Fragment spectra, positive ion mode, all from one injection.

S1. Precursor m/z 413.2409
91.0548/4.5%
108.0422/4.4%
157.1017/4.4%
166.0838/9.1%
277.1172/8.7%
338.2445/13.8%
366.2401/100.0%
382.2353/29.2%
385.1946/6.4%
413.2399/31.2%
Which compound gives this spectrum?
Tentative composition C22H34N2NaO4+. Retention time: 398 s.

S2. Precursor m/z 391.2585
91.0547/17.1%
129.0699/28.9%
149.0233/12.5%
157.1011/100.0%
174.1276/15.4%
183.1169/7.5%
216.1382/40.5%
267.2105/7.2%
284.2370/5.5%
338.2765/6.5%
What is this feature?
Formula candidates: C22H35N2O4+ (score 0.68, explains 93%). Top candidate: [M+H]+ of C22H34N2O4. Assuming C22H35N2O4+: fragment formulas: 284.2370 C20H30N+, 267.2105 C20H27+, 216.1382 C14H18NO+, 183.1169 C14H15+, 174.1276 C12H16N+, 157.1011 C12H13+, 149.0233 C8H5O3+, 129.0699 C10H9+, 91.0547 C7H7+. Retention time: 397 s.

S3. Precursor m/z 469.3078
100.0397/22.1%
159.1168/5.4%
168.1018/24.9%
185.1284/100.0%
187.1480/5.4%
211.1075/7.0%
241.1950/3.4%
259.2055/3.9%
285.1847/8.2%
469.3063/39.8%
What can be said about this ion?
Formula candidates: C28H41N2O4+ (score 0.09, explains 97%). Small ions: 159.1168 C12H15+, 100.0397 C4H6NO2+. Retention time: 390 s.

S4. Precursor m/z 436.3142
100.0761/28.1% [C5H10NO+]
129.0699/27.7% [C10H9+]
149.0234/28.3% [C8H5O3+]
157.1012/100.0% [C12H13+]
169.1223/17.6% [C10H17O2+]
174.1279/15.9% [C12H16N+]
183.1165/19.6% [C14H15+]
216.1380/77.4% [C14H18NO+]
251.1637/37.8% [C15H23O3+]
267.2105/30.1%
Identity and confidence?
Tentative composition C24H42N3O4+. (p = 0.78). Retention time: 394 s.

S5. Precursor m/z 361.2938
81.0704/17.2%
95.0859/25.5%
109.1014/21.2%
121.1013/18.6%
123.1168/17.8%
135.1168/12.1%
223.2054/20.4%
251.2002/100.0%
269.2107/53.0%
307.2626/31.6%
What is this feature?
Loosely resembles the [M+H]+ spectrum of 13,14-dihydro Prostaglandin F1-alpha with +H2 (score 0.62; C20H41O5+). Formula candidates: C20H41O5+ (score 0.12, explains 63%). Precursor loses 3 H2O to 307.2626. Small ions: 135.1168 C10H15+, 123.1168 C9H15+, 121.1013 C9H13+, 109.1014 C8H13+, 95.0859 C7H11+, 81.0704 C6H9+. Retention time: 376 s.

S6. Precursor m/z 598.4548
81.0705/13.1% [C6H9+]
99.0808/33.2% [C6H11O+]
101.0965/12.2% [C6H13O+]
115.0757/31.6% [C6H11O2+]
117.0914/15.3% [C6H13O2+]
157.1222/100.0% [C9H17O2+]
175.1327/8.4% [C9H19O3+]
215.1640/9.8% [C12H23O3+]
365.2061/14.9%
366.2106/15.8%
What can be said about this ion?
Ion C30H64NO10+, likely [M+NH4]+ of C30H60O10; structure open. (p = 0.88). Retention time: 399 s.
Chance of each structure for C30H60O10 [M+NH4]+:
  C=CCOCC(C)OCC(C)OCC(C)OCC(C)OCC(C)OCC(C)OCC(C)OCC(C)OCC(C)O (in silico), p=0.16
  C=CCOC(C)COC(C)COC(C)COC(C)COC(C)COC(C)COC(C)COC(C)COC(C)CO (in silico), p=0.04
  1,5,9,13,17,21,25,29,33,37-decaoxacyclotetracontane, C1COCCCOCCCOCCCOCCCOCCCOCCCOCCCOCCCOCCCOC1, p=0.03
  none of these, p=0.77

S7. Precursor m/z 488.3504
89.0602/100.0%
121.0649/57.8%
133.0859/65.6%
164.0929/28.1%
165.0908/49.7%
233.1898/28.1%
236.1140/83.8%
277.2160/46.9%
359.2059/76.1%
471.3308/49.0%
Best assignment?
Small ions: 121.0649 C8H9O+, 89.0602 C4H9O2+. Retention time: 405 s.

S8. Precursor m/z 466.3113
105.0338/17.9% [C7H5O+]
161.1283/3.6%
203.1388/5.2%
305.2448/16.4% [C18H34NaO2+]
317.2807/3.4% [C20H38NaO+]
327.1223/13.9%
361.2709/6.4% [C21H38NaO3+]
379.2818/3.5% [C21H40NaO4+ (C3H5NO2 lost)]
448.3046/7.3% [C24H43NNaO5+ (H2O lost)]
466.3115/100.0% [precursor]
What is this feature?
Ion C24H45NNaO6+, likely [M+Na]+ of C24H45NO6; structure open. Another ion of the same compound would help confirm this. (p = 0.80). Retention time: 397 s.

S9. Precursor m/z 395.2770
95.0860/1.1% [C7H11+]
105.0703/0.8% [C8H9+]
305.2080/2.9% [C17H30NaO3+ (C4H10O2 lost)]
319.2243/1.2% [C18H32NaO3+ (C3H8O2 lost)]
321.2390/1.2% [C18H34NaO3+ (C3H6O2 lost)]
323.2188/7.7% [C17H32NaO4+ (C4H8O lost)]
333.2760/16.5% [C20H38NaO2+ (CH2O3 lost)]
337.2346/2.0% [C18H34NaO4+ (C3H6O lost)]
377.2664/4.0% [C21H38NaO4+ (H2O lost)]
395.2764/100.0% [precursor]
What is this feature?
Tentative composition C21H40NaO5+. (p = 0.79). Retention time: 388 s.

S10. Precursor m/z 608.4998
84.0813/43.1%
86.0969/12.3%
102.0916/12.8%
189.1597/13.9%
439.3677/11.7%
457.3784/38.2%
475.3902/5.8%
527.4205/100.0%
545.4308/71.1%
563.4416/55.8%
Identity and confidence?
Formula candidates: C35H66N3O5+ (score 0.29, explains 95%). Precursor loses C2H7N to 563.4416. Small ions: 102.0916 C5H12NO+, 86.0969 C5H12N+, 84.0813 C5H10N+. Retention time: 390 s.

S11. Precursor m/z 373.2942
81.0704/36.4% [C6H9+]
95.0860/50.1% [C7H11+]
109.1015/46.2% [C8H13+]
121.1013/30.9% [C9H13+]
235.2053/45.2%
249.1847/33.3%
263.2003/87.1%
299.2215/26.9% [C17H31O4+ (C4H10O lost)]
319.2629/100.0% [C21H35O2+ (3 H2O lost)]
337.2735/47.4% [C21H37O3+ (2 H2O lost)]
Which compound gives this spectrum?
Ion C21H41O5+, likely [M+H]+ of C21H40O5; structure open. (p = 0.77). Retention time: 396 s.

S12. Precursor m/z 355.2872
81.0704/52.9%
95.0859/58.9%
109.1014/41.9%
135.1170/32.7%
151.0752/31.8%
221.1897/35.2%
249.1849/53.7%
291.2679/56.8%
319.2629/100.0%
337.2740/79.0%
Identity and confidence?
Small ions: 135.1170 C10H15+, 109.1014 C8H13+, 95.0859 C7H11+, 81.0704 C6H9+. Retention time: 379 s.

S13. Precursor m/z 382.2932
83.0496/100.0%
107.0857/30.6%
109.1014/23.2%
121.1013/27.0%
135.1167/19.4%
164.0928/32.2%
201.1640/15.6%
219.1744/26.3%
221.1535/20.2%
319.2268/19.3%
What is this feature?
Small ions: 135.1167 C10H15+, 121.1013 C9H13+, 109.1014 C8H13+, 107.0857 C8H11+, 83.0496 C5H7O+. Retention time: 372 s.

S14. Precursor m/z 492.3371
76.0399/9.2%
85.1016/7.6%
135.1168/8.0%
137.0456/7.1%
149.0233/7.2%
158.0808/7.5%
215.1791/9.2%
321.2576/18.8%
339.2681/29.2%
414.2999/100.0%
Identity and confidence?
Small ions: 135.1168 C10H15+, 85.1016 C6H13+, 76.0399 C2H6NO2+. Retention time: 392 s.

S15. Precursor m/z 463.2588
81.0704/7.6% [C6H9+]
165.0293/5.3% [C7H5N2O3+]
189.0656/3.9%
214.0495/5.7% [C12H8NO3+]
217.0604/6.3% [C11H9N2O3+]
243.0523/41.4% [C13H9NO4+•]
258.0630/5.5%
259.0709/100.0% [C13H11N2O4+]
271.0709/69.5% [C14H11N2O4+]
463.2571/3.8% [precursor]
Identity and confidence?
Tentatively diazepinomicin, CC(C)=CCCC(C)=CCCC(C)=CCN1C(=O)c2cccc(O)c2Nc2c(O)cc(O)cc21 (C28H34N2O4, [M+H]+). (p = 0.58). Retention time: 398 s.
Chance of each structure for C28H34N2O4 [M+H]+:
  diazepinomicin, CC(C)=CCCC(C)=CCCC(C)=CCN1C(=O)c2cccc(O)c2Nc2c(O)cc(O)cc21, p=0.58
  CC(C)=CCCC(C)=CCCC(C)=CCN1c2cc(O)cc(O)c2NC(=O)c2cccc(O)c21, p=0.03
  none of these, p=0.39

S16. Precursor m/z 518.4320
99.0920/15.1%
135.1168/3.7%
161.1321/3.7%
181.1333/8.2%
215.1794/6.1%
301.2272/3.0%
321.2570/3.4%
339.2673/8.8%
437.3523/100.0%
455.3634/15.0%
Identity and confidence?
Formula candidates: C31H56N3O3+ (score 0.25, explains 87%). Small ions: 99.0920 C5H11N2+. Retention time: 386 s.

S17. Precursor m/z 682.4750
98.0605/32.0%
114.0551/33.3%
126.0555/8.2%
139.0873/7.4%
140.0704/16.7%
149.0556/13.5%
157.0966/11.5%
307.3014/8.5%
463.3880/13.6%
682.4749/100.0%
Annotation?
Small ions: 139.0873 C7H11N2O+, 126.0555 C6H8NO2+, 114.0551 C5H8NO2+, 98.0605 C5H8NO+. Retention time: 372 s.

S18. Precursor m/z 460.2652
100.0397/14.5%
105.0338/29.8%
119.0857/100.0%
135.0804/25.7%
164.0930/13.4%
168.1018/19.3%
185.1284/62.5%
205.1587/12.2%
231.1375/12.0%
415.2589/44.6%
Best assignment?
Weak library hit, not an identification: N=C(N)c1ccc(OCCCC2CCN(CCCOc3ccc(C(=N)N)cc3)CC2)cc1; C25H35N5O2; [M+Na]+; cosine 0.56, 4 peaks. Formula candidates: C21H38N3O8+ (score 0.22, explains 83%). Small ions: 119.0857 C9H11+, 100.0397 C4H6NO2+. Retention time: 386 s.

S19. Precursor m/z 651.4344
96.0449/28.8% [C5H6NO+]
149.0559/31.4% [C4H9N2O4+]
149.0708/100.0% [C8H9N2O+]
167.0818/46.2% [C8H11N2O2+]
220.0927/46.9% [C7H14N3O5+]
252.0980/57.8% [C11H14N3O4+]
280.0926/26.0% [C12H14N3O5+]
297.1190/83.8% [C12H17N4O5+]
633.4236/83.6% [C34H57N4O7+ (H2O lost)]
651.4324/61.1% [precursor]
Annotation?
Tentative composition C34H59N4O8+. (p = 0.57). Retention time: 387 s.

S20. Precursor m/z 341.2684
81.0704/34.5% [C6H9+]
95.0859/52.4% [C7H11+]
109.1014/51.4% [C8H13+]
121.1013/35.7% [C9H13+]
123.1169/49.8% [C9H15+]
135.1167/33.5% [C10H15+]
221.1895/34.6% [C15H25O+]
249.1846/96.3%
305.2106/100.0%
305.2472/43.2% [C20H33O2+ (2 H2O lost)]
Annotation?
Ion C20H37O4+, likely [M+H]+ of C20H36O4; structure open. (p = 0.84). Retention time: 379 s.

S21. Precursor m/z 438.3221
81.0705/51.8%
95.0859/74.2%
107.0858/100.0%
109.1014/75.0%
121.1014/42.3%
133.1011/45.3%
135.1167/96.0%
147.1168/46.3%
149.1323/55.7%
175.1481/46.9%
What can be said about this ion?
Formula candidates: C25H44NO5+ (score 0.88, explains 100%). Assuming C25H44NO5+: fragments: 175.1481 C13H19+, 149.1323 C11H17+, 147.1168 C11H15+, 135.1167 C10H15+, 133.1011 C10H13+, 121.1014 C9H13+, 109.1014 C8H13+, 107.0858 C8H11+, 95.0859 C7H11+, 81.0705 C6H9+. Retention time: 373 s.

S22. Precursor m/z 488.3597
129.1023/33.3% [C6H13N2O+]
132.0656/35.4% [C5H10NO3+]
137.0457/100.0% [C5H5N4O+]
150.0759/33.1%
171.1127/68.0% [C8H15N2O2+]
281.1898/95.1% [C20H25O+]
443.3263/67.3%
470.3480/59.6% [C27H44N5O2+ (H2O lost)]
471.3327/50.6% [C27H43N4O3+ (NH3 lost)]
488.3602/57.8% [precursor]
Best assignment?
Tentative composition C27H46N5O3+. (p = 0.59). Retention time: 388 s.

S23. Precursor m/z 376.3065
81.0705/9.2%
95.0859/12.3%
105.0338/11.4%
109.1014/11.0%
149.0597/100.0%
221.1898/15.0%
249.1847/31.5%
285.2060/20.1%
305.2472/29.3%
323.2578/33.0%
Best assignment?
Small ions: 109.1014 C8H13+, 95.0859 C7H11+, 81.0705 C6H9+. Retention time: 390 s.

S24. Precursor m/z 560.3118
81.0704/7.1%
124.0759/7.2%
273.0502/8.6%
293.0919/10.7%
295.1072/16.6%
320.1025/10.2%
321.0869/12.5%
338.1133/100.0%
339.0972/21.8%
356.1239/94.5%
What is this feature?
Small ions: 124.0759 C7H10NO+, 81.0704 C6H9+. Retention time: 392 s.

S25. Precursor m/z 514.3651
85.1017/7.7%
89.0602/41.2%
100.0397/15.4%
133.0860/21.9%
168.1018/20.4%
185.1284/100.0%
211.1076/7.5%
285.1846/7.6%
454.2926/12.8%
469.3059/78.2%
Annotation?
Precursor loses C2H7N to 469.3059. Small ions: 100.0397 C4H6NO2+, 89.0602 C4H9O2+, 85.1017 C6H13+. Retention time: 390 s.

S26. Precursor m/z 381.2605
129.0478/4.3%
145.0427/6.2%
305.2079/3.1% [C17H30NaO3+ (C3H8O2 lost)]
307.2250/1.4% [C17H32NaO3+ (C3H6O2 lost)]
319.2603/17.3% [C19H36NaO2+ (CH2O3 lost)]
323.2189/7.6% [C17H32NaO4+ (C3H6O lost)]
363.2497/3.6% [C20H36NaO4+ (H2O lost)]
363.3168/2.8%
365.2997/1.3%
381.2616/100.0% [precursor]
Best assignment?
Tentative composition C20H38NaO5+. (p = 0.79). Retention time: 378 s.

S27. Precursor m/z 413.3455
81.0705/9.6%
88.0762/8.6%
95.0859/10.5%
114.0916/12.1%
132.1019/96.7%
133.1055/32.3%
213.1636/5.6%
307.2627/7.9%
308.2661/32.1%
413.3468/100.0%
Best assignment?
Tentative composition C24H46NO4+. The selected precursor is its M+1 isotope peak. (p = 0.78). Retention time: 371 s.

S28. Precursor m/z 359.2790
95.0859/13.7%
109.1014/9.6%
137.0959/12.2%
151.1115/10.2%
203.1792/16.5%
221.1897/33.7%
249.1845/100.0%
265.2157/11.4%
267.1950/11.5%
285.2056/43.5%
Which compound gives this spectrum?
Ion C20H39O5+, likely [M+H]+ of C20H38O5; structure open. Some main peaks are unassigned, so the spectrum may be mixed. Retention time: 378 s.

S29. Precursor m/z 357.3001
81.0704/20.7% [C6H9+]
83.0860/13.8% [C6H11+]
95.0860/32.1% [C7H11+]
107.0858/13.1% [C8H11+]
109.1015/29.0% [C8H13+]
123.1169/16.8% [C9H15+]
303.2679/16.8% [C21H35O+ (3 H2O lost)]
321.2786/100.0% [C21H37O2+ (2 H2O lost)]
325.2119/16.9%
339.0764/46.1%
Which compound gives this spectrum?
Ion C21H41O4+, likely [M+H]+ of C21H40O4; structure open. (p = 0.89). Retention time: 384 s.

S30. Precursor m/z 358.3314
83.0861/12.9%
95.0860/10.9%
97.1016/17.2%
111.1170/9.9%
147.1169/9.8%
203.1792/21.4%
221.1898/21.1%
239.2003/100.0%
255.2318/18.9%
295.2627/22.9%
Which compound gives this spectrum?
Tentative composition C21H44NO3+. Some main peaks are unassigned, so the spectrum may be mixed. Retention time: 404 s.

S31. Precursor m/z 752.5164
87.0446/25.9% [C4H7O2+]
89.0602/100.0% [C4H9O2+]
121.0649/17.3% [C8H9O+]
133.0860/64.5% [C6H13O3+]
147.0805/11.6% [C10H11O+]
177.1123/16.9% [C8H17O4+]
233.1898/30.4% [C16H25O+]
277.2159/33.2% [C18H29O2+]
735.4911/11.4% [C38H71O13+ (NH3 lost)]
752.5174/11.7% [precursor]
What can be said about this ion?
Tentatively CC(C)(C)CC(C)(C)c1ccc(OCCOCCOCCOCCOCCOCCOCCOCCOCCOCCOCCOCCO)cc1 (C38H70O13, [M+NH4]+). (p = 0.59). Retention time: 398 s.
Chance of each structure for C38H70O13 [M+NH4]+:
  CC(C)(C)CC(C)(C)c1ccc(OCCOCCOCCOCCOCCOCCOCCOCCOCCOCCOCCOCCO)cc1, p=0.59
  CCCCCCCCc1ccc(OCCOCCOCCOCCOCCOCCOCCOCCOCCOCCOCCOCCO)cc1, p=0.08
  none of these, p=0.33

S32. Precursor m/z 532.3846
89.0602/100.0%
121.0649/47.9% [C8H9O+]
133.0859/78.7%
147.0804/14.7% [C10H11O+]
165.0908/34.6% [C10H13O2+]
177.1125/22.6%
233.1896/35.2% [C16H25O+]
277.2159/52.0% [C18H29O2+]
403.2322/40.7% [C20H35O8+]
515.3569/47.8% [C28H51O8+ (NH3 lost)]
Identity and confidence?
Likely CC(C)(C)CC(C)(C)c1ccc(OCCOCCOCCOCCOCCOCCOCCO)cc1 (C28H50O8, [M+NH4]+). (p = 0.74). Retention time: 403 s.
Chance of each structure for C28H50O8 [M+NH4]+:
  CC(C)(C)CC(C)(C)c1ccc(OCCOCCOCCOCCOCCOCCOCCO)cc1, p=0.74
  none of these, p=0.26

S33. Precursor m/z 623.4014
96.0447/27.1% [C5H6NO+]
149.0559/33.9% [C4H9N2O4+]
149.0709/100.0% [C8H9N2O+]
167.0815/38.0% [C8H11N2O2+]
220.0927/43.1% [C7H14N3O5+]
252.0980/54.8% [C11H14N3O4+]
280.0924/26.2% [C12H14N3O5+]
297.1189/82.5% [C12H17N4O5+]
605.3904/83.8% [C32H53N4O7+ (H2O lost)]
623.4020/41.4% [precursor]
Best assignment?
Tentative composition C32H55N4O8+. (p = 0.83). Retention time: 371 s.

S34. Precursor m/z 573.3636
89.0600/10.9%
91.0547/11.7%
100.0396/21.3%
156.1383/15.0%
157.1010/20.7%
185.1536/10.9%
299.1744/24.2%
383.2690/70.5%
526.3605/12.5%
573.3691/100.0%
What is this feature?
Small ions: 157.1010 C12H13+, 100.0396 C4H6NO2+, 91.0547 C7H7+, 89.0600 C4H9O2+. Retention time: 380 s.

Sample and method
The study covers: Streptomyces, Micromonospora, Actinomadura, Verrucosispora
MS platform: Q Exactive
Study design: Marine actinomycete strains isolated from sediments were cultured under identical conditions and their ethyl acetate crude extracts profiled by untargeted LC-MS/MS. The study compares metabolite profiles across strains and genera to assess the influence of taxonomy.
Sample: material: bacterial culture crude extract; strain: PTE-024; medium: medium A1; method: Q Exactive, C18, positive mode; extract: ethyl acetate; time: 7 days
Project: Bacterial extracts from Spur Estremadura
